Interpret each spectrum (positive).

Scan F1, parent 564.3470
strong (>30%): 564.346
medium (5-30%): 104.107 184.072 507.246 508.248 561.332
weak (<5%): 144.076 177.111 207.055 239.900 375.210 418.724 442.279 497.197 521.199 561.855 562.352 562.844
Small ions: 144.076 C5H10N3O2+, 104.107 C5H14NO+. Possible markers: 104.107 (choline). Formula: undetermined. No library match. Elutes at 512 s.

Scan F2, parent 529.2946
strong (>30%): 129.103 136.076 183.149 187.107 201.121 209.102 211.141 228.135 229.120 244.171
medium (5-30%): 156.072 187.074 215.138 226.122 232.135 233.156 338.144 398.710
Small ions: 136.076 C8H10NO+. Possible markers: 136.076 (tyrosine immonium). Formula: undetermined. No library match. Elutes at 234 s.

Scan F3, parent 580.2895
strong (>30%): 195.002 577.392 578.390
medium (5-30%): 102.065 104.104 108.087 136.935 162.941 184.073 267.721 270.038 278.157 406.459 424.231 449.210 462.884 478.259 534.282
Neutral losses: CH2O2 to 534.282. Small ions: 102.065 C3H8N3O+. Formula: undetermined. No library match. Elutes at 526 s.

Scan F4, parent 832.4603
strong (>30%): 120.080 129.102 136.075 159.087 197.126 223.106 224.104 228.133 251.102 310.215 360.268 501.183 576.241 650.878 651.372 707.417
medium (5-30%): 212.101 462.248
Small ions: 136.075 C8H10NO+, 120.080 C8H10N+. Possible markers: 136.075 (tyrosine immonium), 120.080 (phenylalanine immonium). Formula: undetermined. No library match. Elutes at 325 s.

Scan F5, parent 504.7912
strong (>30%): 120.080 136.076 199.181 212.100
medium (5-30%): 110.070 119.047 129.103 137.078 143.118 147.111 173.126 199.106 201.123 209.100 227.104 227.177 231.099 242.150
Small ions: 143.118 C7H15N2O+, 136.076 C8H10NO+, 120.080 C8H10N+. Possible markers: 136.076 (tyrosine immonium), 120.080 (phenylalanine immonium). Formula: undetermined. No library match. Elutes at 226 s.

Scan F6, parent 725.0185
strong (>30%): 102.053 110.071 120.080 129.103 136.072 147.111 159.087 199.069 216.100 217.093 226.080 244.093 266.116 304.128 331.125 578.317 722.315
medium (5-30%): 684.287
Small ions: 147.111 C6H15N2O2+, 120.080 C8H10N+, 110.071 C5H8N3+. Possible markers: 120.080 (phenylalanine immonium), 110.071 (histidine immonium). Formula: undetermined. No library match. Elutes at 288 s.

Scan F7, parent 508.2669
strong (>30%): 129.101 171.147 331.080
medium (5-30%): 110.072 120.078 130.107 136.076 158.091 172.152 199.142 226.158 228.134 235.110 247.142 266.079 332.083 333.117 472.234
Small ions: 158.091 C6H12N3O2+, 136.076 C8H10NO+. Possible markers: 136.076 (tyrosine immonium). Formula: undetermined. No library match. Elutes at 268 s.

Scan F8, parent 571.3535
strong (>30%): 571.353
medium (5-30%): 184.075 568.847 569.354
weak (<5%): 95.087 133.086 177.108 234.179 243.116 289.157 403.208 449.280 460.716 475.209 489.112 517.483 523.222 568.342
Small ions: 133.086 C6H13O3+. Possible markers: 133.086 (polyethylene glycol unit). Formula: undetermined. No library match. Elutes at 535 s.

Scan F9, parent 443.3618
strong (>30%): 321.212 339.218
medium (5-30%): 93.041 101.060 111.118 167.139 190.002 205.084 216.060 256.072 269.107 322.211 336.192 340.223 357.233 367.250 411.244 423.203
Small ions: 101.060 C5H9O2+. Formula: undetermined. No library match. Elutes at 697 s.

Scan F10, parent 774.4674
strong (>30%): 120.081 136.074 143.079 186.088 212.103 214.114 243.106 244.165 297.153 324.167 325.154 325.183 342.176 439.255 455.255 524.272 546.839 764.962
Small ions: 120.081 C8H10N+. Possible markers: 120.081 (phenylalanine immonium). Formula: undetermined. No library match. Elutes at 319 s.

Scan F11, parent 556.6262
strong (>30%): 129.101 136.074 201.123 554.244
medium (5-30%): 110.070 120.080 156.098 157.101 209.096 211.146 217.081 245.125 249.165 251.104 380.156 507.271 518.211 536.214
Small ions: 157.101 C12H13+, 120.080 C8H10N+. Possible markers: 120.080 (phenylalanine immonium). Formula: undetermined. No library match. Elutes at 368 s.

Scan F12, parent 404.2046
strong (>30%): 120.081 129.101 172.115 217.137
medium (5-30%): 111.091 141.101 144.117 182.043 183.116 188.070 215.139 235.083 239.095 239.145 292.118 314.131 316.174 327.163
Small ions: 120.081 C8H10N+, 111.091 C6H11N2+. Possible markers: 120.081 (phenylalanine immonium). Formula: undetermined. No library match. Elutes at 229 s.

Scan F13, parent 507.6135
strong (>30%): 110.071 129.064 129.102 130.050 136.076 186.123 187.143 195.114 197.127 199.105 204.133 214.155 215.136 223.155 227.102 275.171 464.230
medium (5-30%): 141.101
Small ions: 136.076 C8H10NO+, 130.050 C5H8NO3+. Possible markers: 136.076 (tyrosine immonium). Formula: undetermined. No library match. Elutes at 233 s.

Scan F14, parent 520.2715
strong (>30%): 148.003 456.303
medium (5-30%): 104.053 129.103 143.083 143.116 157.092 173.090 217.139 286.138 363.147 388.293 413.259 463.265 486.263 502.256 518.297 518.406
Tentative composition C26H43NNaO6S+. This scan alone may not settle the call. Confidence 0.73. Elutes at 358 s.

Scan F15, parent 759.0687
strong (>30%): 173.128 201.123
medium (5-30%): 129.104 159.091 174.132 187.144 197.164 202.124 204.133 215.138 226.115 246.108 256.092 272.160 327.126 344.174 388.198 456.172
Small ions: 159.091 C10H11N2+. Possible markers: 159.091 (tryptophan immonium). Formula: undetermined. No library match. Elutes at 297 s.

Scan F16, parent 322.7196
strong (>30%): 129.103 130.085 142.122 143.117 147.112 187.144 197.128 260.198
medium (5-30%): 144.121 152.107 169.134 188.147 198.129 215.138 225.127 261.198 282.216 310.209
Formula: undetermined. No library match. Elutes at 231 s.

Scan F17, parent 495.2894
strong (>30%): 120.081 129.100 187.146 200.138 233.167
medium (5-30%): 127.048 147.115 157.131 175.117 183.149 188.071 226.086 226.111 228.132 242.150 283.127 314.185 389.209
Small ions: 120.081 C8H10N+. Possible markers: 120.081 (phenylalanine immonium). Formula: undetermined. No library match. Elutes at 267 s.

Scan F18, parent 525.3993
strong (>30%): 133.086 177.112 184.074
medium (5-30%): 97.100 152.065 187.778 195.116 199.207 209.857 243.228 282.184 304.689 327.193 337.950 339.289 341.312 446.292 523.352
Small ions: 133.086 C6H13O3+, 97.100 C7H13+. Possible markers: 133.086 (polyethylene glycol unit). Formula: undetermined. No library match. Elutes at 546 s.

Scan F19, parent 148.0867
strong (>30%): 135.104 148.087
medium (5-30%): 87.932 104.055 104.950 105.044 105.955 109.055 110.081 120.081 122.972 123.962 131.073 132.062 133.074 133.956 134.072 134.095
Small ions: 120.081 C8H10N+, 105.044 C6H5N2+. Possible markers: 120.081 (phenylalanine immonium). Formula: undetermined. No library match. Elutes at 976 s.

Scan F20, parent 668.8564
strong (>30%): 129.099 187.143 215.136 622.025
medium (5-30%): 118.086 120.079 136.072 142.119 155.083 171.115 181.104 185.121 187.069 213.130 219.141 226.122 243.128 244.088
Small ions: 118.086 C5H12NO2+. Formula: undetermined. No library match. Elutes at 252 s.

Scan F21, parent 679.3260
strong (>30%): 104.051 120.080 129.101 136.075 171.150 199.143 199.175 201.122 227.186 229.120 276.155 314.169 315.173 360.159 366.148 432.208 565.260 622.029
Small ions: 136.075 C8H10NO+, 120.080 C8H10N+. Possible markers: 136.075 (tyrosine immonium), 120.080 (phenylalanine immonium). Formula: undetermined. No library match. Elutes at 297 s.

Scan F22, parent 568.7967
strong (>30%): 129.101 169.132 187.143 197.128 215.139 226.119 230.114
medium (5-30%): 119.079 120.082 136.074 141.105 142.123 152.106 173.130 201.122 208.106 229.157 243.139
Small ions: 152.106 C9H14NO+, 142.123 C8H16NO+. Formula: undetermined. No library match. Elutes at 221 s.

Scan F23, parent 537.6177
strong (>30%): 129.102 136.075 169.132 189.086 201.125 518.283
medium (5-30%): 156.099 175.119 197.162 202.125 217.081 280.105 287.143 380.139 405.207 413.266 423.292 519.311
Formula: undetermined. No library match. Elutes at 374 s.

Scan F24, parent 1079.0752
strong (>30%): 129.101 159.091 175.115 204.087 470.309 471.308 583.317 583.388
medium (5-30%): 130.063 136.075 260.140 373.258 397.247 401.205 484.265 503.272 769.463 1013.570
Small ions: 159.091 C10H11N2+, 136.075 C8H10NO+. Possible markers: 159.091 (tryptophan immonium), 136.075 (tyrosine immonium). Formula: undetermined. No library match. Elutes at 446 s.

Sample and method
Sample origin: Mus musculus
Mass spectrometer: maXis
Preparation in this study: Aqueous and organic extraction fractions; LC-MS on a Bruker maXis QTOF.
Extract: aqueous
Project: Mouse dataset
